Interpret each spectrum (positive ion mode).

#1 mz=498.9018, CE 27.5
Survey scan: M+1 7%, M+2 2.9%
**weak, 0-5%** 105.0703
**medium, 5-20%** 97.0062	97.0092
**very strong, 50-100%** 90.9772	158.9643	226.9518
Likely salt cluster ion: C7H3O10F6Na6+. RT = 11.1 min

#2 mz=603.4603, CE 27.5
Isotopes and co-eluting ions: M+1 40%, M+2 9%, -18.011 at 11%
**weak, 0-5%** 56.0555	63.8859	69.0705 [C5H9+]	87.9073	150.9960	231.1933	254.8871
**medium, 5-20%** 71.0500 [C4H7O+]	81.0706 [C6H9+]	85.1017 [C6H13+]	89.0603	95.0860 [C7H11+]	97.0054	109.1019 [C8H13+]	121.1014 [C9H13+]	209.1904 [C14H25O+]	209.2151	302.0561	327.2539 [C19H35O4+]	349.2356 [C19H34NaO4+]	353.2688	355.2858 [C21H39O4+]	375.2520 [C21H36NaO4+]	377.2642	381.3003	403.2841 [C23H40NaO4+]	432.0741	507.3377	515.4088 [C31H56NaO4+ (C4H8O2 lost)]
**strong, 20-50%** 97.0090	493.4254
**very strong, 50-100%** 603.4608 [precursor]
Ion formula probably C35H64NaO6+. RT = 11.1 min

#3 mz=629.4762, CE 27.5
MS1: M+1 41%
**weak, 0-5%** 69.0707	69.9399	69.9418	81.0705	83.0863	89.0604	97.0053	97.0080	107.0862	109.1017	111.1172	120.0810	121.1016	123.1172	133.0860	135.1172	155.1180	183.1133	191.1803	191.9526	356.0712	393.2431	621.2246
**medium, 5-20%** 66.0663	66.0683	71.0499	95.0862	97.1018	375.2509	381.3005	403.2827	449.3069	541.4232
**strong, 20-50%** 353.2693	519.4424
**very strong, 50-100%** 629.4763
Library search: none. Formula: undetermined. Low-mass fragments fit 135.1172 C10H15+, 123.1172 C9H15+, 121.1016 C9H13+, 120.0810 C8H10N+, 111.1172 C8H15+, 109.1017 C8H13+, 107.0862 C8H11+, 97.1018 C7H13+, 95.0862 C7H11+, 89.0604 C4H9O2+, 83.0863 C6H11+, 81.0705 C6H9+, 71.0499 C4H7O+, 69.0707 C5H9+. Commonly read as 89.0604 (polyethylene glycol unit), though other structures fit. RT = 11.1 min

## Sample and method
Organism or sample type: Homo sapiens
Instrument: Thermo Q Exactive Orbitrap
Strain: TERT-hWA
Material: Adipocyte spheroids
Treatment: adipogenic differentiation cocktail
Time: day 19
Extract: hexane phase
Method: hexane phase; reversed phase C18; positive mode
Study: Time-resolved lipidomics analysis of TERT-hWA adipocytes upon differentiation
